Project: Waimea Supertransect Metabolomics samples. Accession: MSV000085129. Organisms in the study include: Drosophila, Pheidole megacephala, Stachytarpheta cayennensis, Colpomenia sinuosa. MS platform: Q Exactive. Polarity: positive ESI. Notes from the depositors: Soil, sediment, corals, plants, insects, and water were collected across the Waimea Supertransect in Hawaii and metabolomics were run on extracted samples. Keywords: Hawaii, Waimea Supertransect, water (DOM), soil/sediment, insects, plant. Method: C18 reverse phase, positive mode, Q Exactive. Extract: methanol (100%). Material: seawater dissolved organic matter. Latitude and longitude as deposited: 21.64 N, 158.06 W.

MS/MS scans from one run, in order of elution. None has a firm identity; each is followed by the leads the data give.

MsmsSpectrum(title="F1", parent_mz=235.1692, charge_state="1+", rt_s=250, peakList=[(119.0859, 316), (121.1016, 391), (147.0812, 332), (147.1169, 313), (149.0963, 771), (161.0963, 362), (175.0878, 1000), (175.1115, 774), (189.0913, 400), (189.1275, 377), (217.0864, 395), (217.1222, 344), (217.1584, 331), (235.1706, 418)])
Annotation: Ion formula C15H23O2+; adduct and structure open. (p = 1.00).
Annotated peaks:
m/z 235.1706 C15H23O2+ precursor
m/z 217.1584 C15H21O+
m/z 189.1275 C13H17O+
m/z 175.1115 C12H15O+
m/z 161.0963 C11H13O+
m/z 149.0963 C10H13O+
m/z 147.1169 C11H15+
m/z 147.0812 C10H11O+
m/z 121.1016 C9H13+
m/z 119.0859 C9H11+

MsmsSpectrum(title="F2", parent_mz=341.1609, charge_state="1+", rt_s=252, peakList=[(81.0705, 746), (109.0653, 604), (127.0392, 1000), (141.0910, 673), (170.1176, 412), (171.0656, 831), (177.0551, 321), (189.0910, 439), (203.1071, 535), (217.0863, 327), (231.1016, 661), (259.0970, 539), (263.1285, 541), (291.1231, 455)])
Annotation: Ion formula probably C17H25O7+. This ion alone may not settle the call. (p = 0.59).
Annotated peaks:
m/z 291.1231 C16H19O5+
m/z 263.1285 C15H19O4+
m/z 259.0970 C15H15O4+
m/z 231.1016 C14H15O3+
m/z 203.1071 C13H15O2+
m/z 189.0910 C12H13O2+
m/z 177.0551 C10H9O3+
m/z 171.0656 C8H11O4+
m/z 141.0910 C8H13O2+
m/z 127.0392 C6H7O3+
m/z 109.0653 C7H9O+
m/z 81.0705 C6H9+

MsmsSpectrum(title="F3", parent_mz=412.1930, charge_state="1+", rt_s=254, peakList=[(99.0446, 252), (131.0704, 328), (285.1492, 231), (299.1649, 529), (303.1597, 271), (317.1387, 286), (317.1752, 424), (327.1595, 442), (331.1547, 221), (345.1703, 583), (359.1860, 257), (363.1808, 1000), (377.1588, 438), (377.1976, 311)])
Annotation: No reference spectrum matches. Formula: undetermined. Mass differences fit H2O + NH3 to 377.1588.

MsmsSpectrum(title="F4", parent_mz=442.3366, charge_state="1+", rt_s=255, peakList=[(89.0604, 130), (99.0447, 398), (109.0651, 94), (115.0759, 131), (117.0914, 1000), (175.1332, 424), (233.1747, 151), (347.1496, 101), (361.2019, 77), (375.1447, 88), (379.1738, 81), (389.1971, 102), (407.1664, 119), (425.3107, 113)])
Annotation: Tentatively PPG (7), CC(O)COC(C)COC(C)COC(C)COC(C)COC(C)COC(C)CO or a related isomer (C21H44O8, [M+NH4]+). This scan alone may not settle the call. (p = 0.53).
Chance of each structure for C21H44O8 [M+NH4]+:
PPG (7), CC(O)COC(C)COC(C)COC(C)COC(C)COC(C)COC(C)CO, p=0.07
OCCCOCCCOCCCOCCCOCCCOCCCOCCCO, p=0.03
not listed, p=0.90
Annotated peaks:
m/z 425.3107 C21H45O8+
m/z 233.1747 C12H25O4+
m/z 175.1332 C9H19O3+
m/z 117.0914 C6H13O2+
m/z 115.0759 C6H11O2+
m/z 109.0651 C7H9O+
m/z 99.0447 C5H7O2+
m/z 89.0604 C4H9O2+

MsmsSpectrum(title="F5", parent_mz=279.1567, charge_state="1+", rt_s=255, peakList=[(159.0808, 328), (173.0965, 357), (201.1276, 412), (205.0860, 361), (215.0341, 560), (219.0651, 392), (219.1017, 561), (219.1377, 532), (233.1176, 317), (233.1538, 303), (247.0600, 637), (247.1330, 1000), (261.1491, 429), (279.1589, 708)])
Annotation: Ion formula probably C16H23O4+. (p = 0.67).
Annotated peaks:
m/z 279.1589 C16H23O4+ precursor
m/z 261.1491 C16H21O3+
m/z 247.1330 C15H19O3+
m/z 233.1538 C15H21O2+
m/z 233.1176 C14H17O3+
m/z 219.1377 C14H19O2+
m/z 219.1017 C13H15O3+
m/z 205.0860 C12H13O3+
m/z 201.1276 C14H17O+
m/z 173.0965 C12H13O+
m/z 159.0808 C11H11O+

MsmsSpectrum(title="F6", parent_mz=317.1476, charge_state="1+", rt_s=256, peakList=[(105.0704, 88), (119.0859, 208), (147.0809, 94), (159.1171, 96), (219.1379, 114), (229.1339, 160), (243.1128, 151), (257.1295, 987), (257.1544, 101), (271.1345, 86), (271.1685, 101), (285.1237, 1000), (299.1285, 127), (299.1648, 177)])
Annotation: C17H21N2O4+; most likely C17H20N2O4 as [M+H]+. No structure assigned. (p = 0.80).
Annotated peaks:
m/z 285.1237 C16H17N2O3+
m/z 257.1295 C15H17N2O2+
m/z 243.1128 C14H15N2O2+
m/z 229.1339 C14H17N2O+
m/z 219.1379 C14H19O2+
m/z 159.1171 C12H15+
m/z 147.0809 C10H11O+
m/z 119.0859 C9H11+
m/z 105.0704 C8H9+

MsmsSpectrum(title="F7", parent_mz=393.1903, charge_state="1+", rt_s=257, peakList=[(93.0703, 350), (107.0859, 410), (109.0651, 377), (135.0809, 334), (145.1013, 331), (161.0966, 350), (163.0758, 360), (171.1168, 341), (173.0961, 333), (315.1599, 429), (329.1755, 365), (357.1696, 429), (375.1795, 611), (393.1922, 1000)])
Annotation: C21H29O7+; most likely C21H28O7 as [M+H]+. No structure assigned. (p = 0.85).
Annotated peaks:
m/z 393.1922 C21H29O7+ precursor
m/z 375.1795 C21H27O6+
m/z 357.1696 C21H25O5+
m/z 329.1755 C20H25O4+
m/z 315.1599 C19H23O4+
m/z 173.0961 C12H13O+
m/z 171.1168 C13H15+
m/z 163.0758 C10H11O2+
m/z 161.0966 C11H13O+
m/z 145.1013 C11H13+
m/z 135.0809 C9H11O+
m/z 109.0651 C7H9O+
m/z 107.0859 C8H11+
m/z 93.0703 C7H9+

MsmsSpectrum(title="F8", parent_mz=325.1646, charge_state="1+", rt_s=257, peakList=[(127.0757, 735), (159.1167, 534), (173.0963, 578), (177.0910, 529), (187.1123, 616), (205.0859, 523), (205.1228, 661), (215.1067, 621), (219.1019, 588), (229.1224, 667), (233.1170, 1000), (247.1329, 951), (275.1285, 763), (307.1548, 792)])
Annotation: C17H25O6+; most likely C17H24O6 as [M+H]+. No structure assigned. (p = 0.82).
Annotated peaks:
m/z 307.1548 C17H23O5+
m/z 275.1285 C16H19O4+
m/z 247.1329 C15H19O3+
m/z 233.1170 C14H17O3+
m/z 229.1224 C15H17O2+
m/z 219.1019 C13H15O3+
m/z 215.1067 C14H15O2+
m/z 205.1228 C13H17O2+
m/z 205.0859 C12H13O3+
m/z 187.1123 C13H15O+
m/z 177.0910 C11H13O2+
m/z 173.0963 C12H13O+
m/z 159.1167 C12H15+
m/z 127.0757 C7H11O2+

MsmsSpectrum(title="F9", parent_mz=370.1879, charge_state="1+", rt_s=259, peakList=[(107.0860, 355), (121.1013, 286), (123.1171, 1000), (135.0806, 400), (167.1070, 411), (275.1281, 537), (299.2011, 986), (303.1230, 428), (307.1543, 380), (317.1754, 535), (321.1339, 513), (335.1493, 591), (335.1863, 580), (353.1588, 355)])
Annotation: C18H28NO7+; most likely C18H24O7 as [M+NH4]+. No structure assigned. This scan alone may not settle the call. (p = 0.75).
Annotated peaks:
m/z 353.1588 C18H25O7+
m/z 335.1493 C18H23O6+
m/z 321.1339 C17H21O6+
m/z 307.1543 C17H23O5+
m/z 303.1230 C17H19O5+
m/z 275.1281 C16H19O4+
m/z 167.1070 C10H15O2+
m/z 135.0806 C9H11O+
m/z 123.1171 C9H15+
m/z 121.1013 C9H13+
m/z 107.0860 C8H11+

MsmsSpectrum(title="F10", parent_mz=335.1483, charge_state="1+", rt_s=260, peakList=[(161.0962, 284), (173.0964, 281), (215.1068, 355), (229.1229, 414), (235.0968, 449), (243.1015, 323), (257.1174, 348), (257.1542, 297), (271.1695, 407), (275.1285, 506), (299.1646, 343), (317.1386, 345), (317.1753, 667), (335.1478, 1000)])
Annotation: Ion formula C18H23O6+; adduct and structure open. (p = 0.99).
Annotated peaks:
m/z 335.1478 C18H23O6+ precursor
m/z 317.1386 C18H21O5+
m/z 275.1285 C16H19O4+
m/z 257.1542 C17H21O2+
m/z 257.1174 C16H17O3+
m/z 243.1015 C15H15O3+
m/z 235.0968 C13H15O4+
m/z 229.1229 C15H17O2+
m/z 215.1068 C14H15O2+
m/z 173.0964 C12H13O+
m/z 161.0962 C11H13O+

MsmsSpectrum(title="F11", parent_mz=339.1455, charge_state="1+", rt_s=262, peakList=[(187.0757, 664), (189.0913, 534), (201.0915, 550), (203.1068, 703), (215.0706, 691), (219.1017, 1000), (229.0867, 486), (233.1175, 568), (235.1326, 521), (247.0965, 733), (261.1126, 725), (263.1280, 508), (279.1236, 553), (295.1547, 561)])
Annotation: C17H23O7+; most likely C17H22O7 as [M+H]+. No structure assigned. (p = 0.88).
Annotated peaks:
m/z 295.1547 C16H23O5+
m/z 279.1236 C15H19O5+
m/z 263.1280 C15H19O4+
m/z 261.1126 C15H17O4+
m/z 247.0965 C14H15O4+
m/z 235.1326 C14H19O3+
m/z 233.1175 C14H17O3+
m/z 229.0867 C14H13O3+
m/z 219.1017 C13H15O3+
m/z 203.1068 C13H15O2+
m/z 201.0915 C13H13O2+
m/z 189.0913 C12H13O2+
m/z 187.0757 C12H11O2+

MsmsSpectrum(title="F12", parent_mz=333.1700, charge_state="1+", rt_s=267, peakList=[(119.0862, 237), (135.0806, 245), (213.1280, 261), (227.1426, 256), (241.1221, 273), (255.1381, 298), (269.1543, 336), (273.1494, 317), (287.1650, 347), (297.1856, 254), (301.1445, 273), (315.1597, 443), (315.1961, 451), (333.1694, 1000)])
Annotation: Ion formula C19H25O5+; adduct and structure open. (p = 1.00).
Annotated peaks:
m/z 333.1694 C19H25O5+ precursor
m/z 315.1597 C19H23O4+
m/z 301.1445 C18H21O4+
m/z 287.1650 C18H23O3+
m/z 273.1494 C17H21O3+
m/z 269.1543 C18H21O2+
m/z 255.1381 C17H19O2+
m/z 241.1221 C16H17O2+
m/z 227.1426 C16H19O+
m/z 213.1280 C15H17O+
m/z 135.0806 C9H11O+
m/z 119.0862 C9H11+

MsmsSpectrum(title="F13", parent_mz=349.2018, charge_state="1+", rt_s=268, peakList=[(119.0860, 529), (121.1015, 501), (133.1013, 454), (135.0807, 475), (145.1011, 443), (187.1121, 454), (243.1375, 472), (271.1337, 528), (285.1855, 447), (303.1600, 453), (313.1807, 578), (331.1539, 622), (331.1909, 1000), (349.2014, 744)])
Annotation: Ion formula probably C20H29O5+. (p = 0.79).
Annotated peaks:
m/z 349.2014 C20H29O5+ precursor
m/z 331.1909 C20H27O4+
m/z 313.1807 C20H25O3+
m/z 303.1600 C18H23O4+
m/z 285.1855 C19H25O2+
m/z 271.1337 C17H19O3+
m/z 243.1375 C16H19O2+
m/z 187.1121 C13H15O+
m/z 145.1011 C11H13+
m/z 135.0807 C9H11O+
m/z 133.1013 C10H13+
m/z 121.1015 C9H13+
m/z 119.0860 C9H11+

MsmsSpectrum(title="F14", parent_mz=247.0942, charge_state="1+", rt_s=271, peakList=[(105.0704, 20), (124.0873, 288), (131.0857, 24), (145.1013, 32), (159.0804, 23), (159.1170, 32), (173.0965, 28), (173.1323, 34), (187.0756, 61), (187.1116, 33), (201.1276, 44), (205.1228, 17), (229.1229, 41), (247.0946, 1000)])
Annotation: C12H16NaO4+; most likely C12H16O4 as [M+Na]+. No structure assigned. (p = 0.85).
Annotated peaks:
m/z 247.0946 C12H16NaO4+ precursor
m/z 187.0756 C12H11O2+
m/z 173.0965 C12H13O+
m/z 159.0804 C11H11O+
m/z 145.1013 C11H13+
m/z 131.0857 C10H11+
m/z 105.0704 C8H9+

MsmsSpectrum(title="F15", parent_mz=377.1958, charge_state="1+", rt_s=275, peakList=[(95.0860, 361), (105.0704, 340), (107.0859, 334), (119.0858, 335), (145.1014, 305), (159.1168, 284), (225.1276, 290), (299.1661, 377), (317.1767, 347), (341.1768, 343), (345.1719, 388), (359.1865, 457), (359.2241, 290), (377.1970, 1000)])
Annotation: C21H29O6+; most likely C21H28O6 as [M+H]+. No structure assigned. (p = 0.81).
Annotated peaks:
m/z 377.1970 C21H29O6+ precursor
m/z 359.1865 C21H27O5+
m/z 345.1719 C20H25O5+
m/z 341.1768 C21H25O4+
m/z 317.1767 C19H25O4+
m/z 299.1661 C19H23O3+
m/z 225.1276 C16H17O+
m/z 159.1168 C12H15+
m/z 145.1014 C11H13+
m/z 119.0858 C9H11+
m/z 107.0859 C8H11+
m/z 105.0704 C8H9+
m/z 95.0860 C7H11+

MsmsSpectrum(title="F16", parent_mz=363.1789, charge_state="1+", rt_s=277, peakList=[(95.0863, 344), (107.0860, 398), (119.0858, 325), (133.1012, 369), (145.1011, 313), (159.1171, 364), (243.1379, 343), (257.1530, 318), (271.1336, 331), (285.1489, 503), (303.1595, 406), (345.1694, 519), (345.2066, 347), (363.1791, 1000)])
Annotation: C20H27O6+; most likely C20H26O6 as [M+H]+. No structure assigned. (p = 0.84).
Annotated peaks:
m/z 363.1791 C20H27O6+ precursor
m/z 345.1694 C20H25O5+
m/z 303.1595 C18H23O4+
m/z 285.1489 C18H21O3+
m/z 271.1336 C17H19O3+
m/z 257.1530 C17H21O2+
m/z 243.1379 C16H19O2+
m/z 159.1171 C12H15+
m/z 145.1011 C11H13+
m/z 133.1012 C10H13+
m/z 119.0858 C9H11+
m/z 107.0860 C8H11+
m/z 95.0863 C7H11+

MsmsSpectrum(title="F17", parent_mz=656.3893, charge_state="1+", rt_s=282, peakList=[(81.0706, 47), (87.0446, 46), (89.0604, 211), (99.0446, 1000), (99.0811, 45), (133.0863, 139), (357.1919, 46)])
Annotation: C30H58NO14+; most likely C30H54O14 as [M+NH4]+. No structure assigned. This scan alone may not settle the call. (p = 0.72).
Annotated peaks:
m/z 357.1919 C18H29O7+
m/z 133.0863 C6H13O3+
m/z 99.0811 C6H11O+
m/z 99.0446 C5H7O2+
m/z 89.0604 C4H9O2+
m/z 87.0446 C4H7O2+
m/z 81.0706 C6H9+

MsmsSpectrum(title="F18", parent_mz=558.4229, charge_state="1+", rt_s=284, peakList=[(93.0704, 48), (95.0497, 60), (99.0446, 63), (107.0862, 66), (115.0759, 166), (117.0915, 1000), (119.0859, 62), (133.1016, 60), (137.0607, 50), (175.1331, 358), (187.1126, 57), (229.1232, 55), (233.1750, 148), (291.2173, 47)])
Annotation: [M+NH4]+ of C27H56O10; best candidate, uncertain: PPG (9), CC(O)COC(C)COC(C)COC(C)COC(C)COC(C)COC(C)COC(C)COC(C)CO. Class: Organooxygen compounds. (p = 0.52).
Chance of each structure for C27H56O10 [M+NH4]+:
PPG (9), CC(O)COC(C)COC(C)COC(C)COC(C)COC(C)COC(C)COC(C)COC(C)CO, p=0.52
not listed, p=0.48
Annotated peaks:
m/z 291.2173 C15H31O5+
m/z 233.1750 C12H25O4+
m/z 229.1232 C15H17O2+
m/z 187.1126 C13H15O+
m/z 175.1331 C9H19O3+
m/z 137.0607 C8H9O2+
m/z 133.1016 C10H13+
m/z 119.0859 C9H11+
m/z 117.0915 C6H13O2+
m/z 115.0759 C6H11O2+
m/z 107.0862 C8H11+
m/z 99.0446 C5H7O2+
m/z 95.0497 C6H7O+
m/z 93.0704 C7H9+

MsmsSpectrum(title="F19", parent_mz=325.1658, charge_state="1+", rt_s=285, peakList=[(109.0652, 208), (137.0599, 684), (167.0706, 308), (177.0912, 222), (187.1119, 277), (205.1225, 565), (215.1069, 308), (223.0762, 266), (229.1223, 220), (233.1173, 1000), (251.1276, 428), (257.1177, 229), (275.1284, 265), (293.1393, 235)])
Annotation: C17H25O6+; most likely C17H24O6 as [M+H]+. No structure assigned. (p = 0.85).
Annotated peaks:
m/z 293.1393 C16H21O5+
m/z 275.1284 C16H19O4+
m/z 257.1177 C16H17O3+
m/z 251.1276 C14H19O4+
m/z 233.1173 C14H17O3+
m/z 229.1223 C15H17O2+
m/z 223.0762 C15H11O2+
m/z 215.1069 C14H15O2+
m/z 205.1225 C13H17O2+
m/z 187.1119 C13H15O+
m/z 177.0912 C11H13O2+
m/z 167.0706 C9H11O3+
m/z 137.0599 C8H9O2+
m/z 109.0652 C7H9O+

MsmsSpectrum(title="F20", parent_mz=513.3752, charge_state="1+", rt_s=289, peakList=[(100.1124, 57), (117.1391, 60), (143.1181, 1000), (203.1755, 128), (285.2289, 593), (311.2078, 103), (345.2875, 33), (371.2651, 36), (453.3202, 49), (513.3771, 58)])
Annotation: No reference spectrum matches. Formula: undetermined. Fragments with one fitting formula: 117.1391 C6H17N2+, 100.1124 C6H14N+.

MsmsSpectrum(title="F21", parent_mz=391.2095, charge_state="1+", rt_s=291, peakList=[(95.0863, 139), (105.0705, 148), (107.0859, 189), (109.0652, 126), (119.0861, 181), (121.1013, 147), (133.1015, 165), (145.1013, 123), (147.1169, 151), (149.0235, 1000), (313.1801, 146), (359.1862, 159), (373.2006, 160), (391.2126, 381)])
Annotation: C22H31O6+; most likely C22H30O6 as [M+H]+. No structure assigned. This scan alone may not settle the call. (p = 0.77).
Annotated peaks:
m/z 391.2126 C22H31O6+ precursor
m/z 373.2006 C22H29O5+
m/z 359.1862 C21H27O5+
m/z 313.1801 C20H25O3+
m/z 149.0235 C8H5O3+
m/z 147.1169 C11H15+
m/z 145.1013 C11H13+
m/z 133.1015 C10H13+
m/z 121.1013 C9H13+
m/z 119.0861 C9H11+
m/z 109.0652 C7H9O+
m/z 107.0859 C8H11+
m/z 105.0705 C8H9+
m/z 95.0863 C7H11+

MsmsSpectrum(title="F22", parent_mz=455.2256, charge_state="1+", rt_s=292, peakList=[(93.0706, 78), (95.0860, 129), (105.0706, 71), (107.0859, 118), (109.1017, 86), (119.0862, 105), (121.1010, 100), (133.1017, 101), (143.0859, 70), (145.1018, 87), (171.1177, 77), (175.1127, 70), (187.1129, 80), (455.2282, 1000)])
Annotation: Ion formula probably C21H36NaO9+. This ion alone may not settle the call. (p = 0.89).
Annotated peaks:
m/z 455.2282 C21H36NaO9+ precursor
m/z 187.1129 C13H15O+
m/z 175.1127 C12H15O+
m/z 171.1177 C13H15+
m/z 145.1018 C11H13+
m/z 143.0859 C11H11+
m/z 133.1017 C10H13+
m/z 121.1010 C9H13+
m/z 119.0862 C9H11+
m/z 109.1017 C8H13+
m/z 107.0859 C8H11+
m/z 105.0706 C8H9+
m/z 95.0860 C7H11+
m/z 93.0706 C7H9+

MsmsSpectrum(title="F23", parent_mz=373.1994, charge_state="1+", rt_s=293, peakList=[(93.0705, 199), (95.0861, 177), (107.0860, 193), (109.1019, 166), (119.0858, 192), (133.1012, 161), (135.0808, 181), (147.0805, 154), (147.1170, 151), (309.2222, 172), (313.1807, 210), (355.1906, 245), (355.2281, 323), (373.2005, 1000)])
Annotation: Ion formula probably C22H29O5+. (p = 0.69).
Annotated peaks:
m/z 373.2005 C22H29O5+ precursor
m/z 355.1906 C22H27O4+
m/z 313.1807 C20H25O3+
m/z 147.1170 C11H15+
m/z 147.0805 C10H11O+
m/z 135.0808 C9H11O+
m/z 133.1012 C10H13+
m/z 119.0858 C9H11+
m/z 109.1019 C8H13+
m/z 107.0860 C8H11+
m/z 95.0861 C7H11+
m/z 93.0705 C7H9+

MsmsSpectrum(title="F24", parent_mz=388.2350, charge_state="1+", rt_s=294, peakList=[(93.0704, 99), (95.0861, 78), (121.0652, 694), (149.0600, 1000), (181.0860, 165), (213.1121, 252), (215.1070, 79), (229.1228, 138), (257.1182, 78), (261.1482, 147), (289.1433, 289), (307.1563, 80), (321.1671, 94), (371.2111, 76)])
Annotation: Reads as calcium adduct ion (CaC16H39NO5Na+). (p = 0.51)

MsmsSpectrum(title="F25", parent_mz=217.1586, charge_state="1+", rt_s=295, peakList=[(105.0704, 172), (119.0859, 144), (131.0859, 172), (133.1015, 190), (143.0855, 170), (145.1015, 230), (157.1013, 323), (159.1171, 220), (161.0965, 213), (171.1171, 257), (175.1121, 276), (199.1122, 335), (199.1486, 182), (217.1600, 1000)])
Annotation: Ion formula C15H21O+; adduct and structure open. (p = 0.97).
Annotated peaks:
m/z 217.1600 C15H21O+ precursor
m/z 199.1486 C15H19+
m/z 175.1121 C12H15O+
m/z 171.1171 C13H15+
m/z 161.0965 C11H13O+
m/z 159.1171 C12H15+
m/z 157.1013 C12H13+
m/z 145.1015 C11H13+
m/z 143.0855 C11H11+
m/z 133.1015 C10H13+
m/z 131.0859 C10H11+
m/z 119.0859 C9H11+
m/z 105.0704 C8H9+

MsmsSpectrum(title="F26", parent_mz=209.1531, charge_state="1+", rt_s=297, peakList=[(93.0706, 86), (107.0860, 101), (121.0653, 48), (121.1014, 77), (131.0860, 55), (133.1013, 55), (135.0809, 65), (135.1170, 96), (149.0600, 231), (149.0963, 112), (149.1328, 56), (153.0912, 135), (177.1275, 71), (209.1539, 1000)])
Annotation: Ion formula C13H21O2+; adduct and structure open. (p = 1.00).
Annotated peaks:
m/z 209.1539 C13H21O2+ precursor
m/z 177.1275 C12H17O+
m/z 153.0912 C9H13O2+
m/z 149.1328 C11H17+
m/z 149.0963 C10H13O+
m/z 135.1170 C10H15+
m/z 135.0809 C9H11O+
m/z 133.1013 C10H13+
m/z 131.0860 C10H11+
m/z 121.1014 C9H13+
m/z 121.0653 C8H9O+
m/z 107.0860 C8H11+
m/z 93.0706 C7H9+

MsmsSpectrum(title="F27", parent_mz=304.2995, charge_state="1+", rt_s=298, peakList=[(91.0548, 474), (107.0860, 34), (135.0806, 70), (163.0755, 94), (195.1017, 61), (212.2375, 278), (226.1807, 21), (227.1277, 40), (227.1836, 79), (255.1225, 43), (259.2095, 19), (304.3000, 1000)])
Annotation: Ion formula C21H38N+; adduct and structure open. This scan alone may not settle the call. (p = 0.98).
Annotated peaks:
m/z 304.3000 C21H38N+ precursor
m/z 212.2375 C14H30N+
m/z 107.0860 C8H11+
m/z 91.0548 C7H7+

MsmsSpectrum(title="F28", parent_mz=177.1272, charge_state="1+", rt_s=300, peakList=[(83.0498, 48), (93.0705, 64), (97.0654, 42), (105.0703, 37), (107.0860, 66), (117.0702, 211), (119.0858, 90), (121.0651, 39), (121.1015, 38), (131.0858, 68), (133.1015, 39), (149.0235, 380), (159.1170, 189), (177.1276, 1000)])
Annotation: Ion formula C12H17O+; adduct and structure open. (p = 1.00).
Annotated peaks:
m/z 177.1276 C12H17O+ precursor
m/z 159.1170 C12H15+
m/z 133.1015 C10H13+
m/z 131.0858 C10H11+
m/z 121.1015 C9H13+
m/z 121.0651 C8H9O+
m/z 119.0858 C9H11+
m/z 117.0702 C9H9+
m/z 107.0860 C8H11+
m/z 105.0703 C8H9+
m/z 97.0654 C6H9O+
m/z 93.0705 C7H9+
m/z 83.0498 C5H7O+

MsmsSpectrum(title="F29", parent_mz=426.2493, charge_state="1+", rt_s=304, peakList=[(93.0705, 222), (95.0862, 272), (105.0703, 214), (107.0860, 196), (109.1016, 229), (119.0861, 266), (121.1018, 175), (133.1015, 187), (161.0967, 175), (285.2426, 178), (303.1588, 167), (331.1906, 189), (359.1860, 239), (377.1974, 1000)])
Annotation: C22H36NO7+; most likely C22H32O7 as [M+NH4]+. No structure assigned. (p = 0.84).
Chance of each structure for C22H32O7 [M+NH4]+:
CC(=O)OC1C(O)C2C(C)C3=CC(=O)OC3(O)CC2C2(C)CCCC(C)(CO)C12, p=0.31
not listed, p=0.69
Annotated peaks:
m/z 377.1974 C21H29O6+
m/z 359.1860 C21H27O5+
m/z 331.1906 C20H27O4+
m/z 285.2426 C17H33O3+
m/z 161.0967 C11H13O+
m/z 133.1015 C10H13+
m/z 121.1018 C9H13+
m/z 119.0861 C9H11+
m/z 109.1016 C8H13+
m/z 107.0860 C8H11+
m/z 105.0703 C8H9+
m/z 95.0862 C7H11+
m/z 93.0705 C7H9+
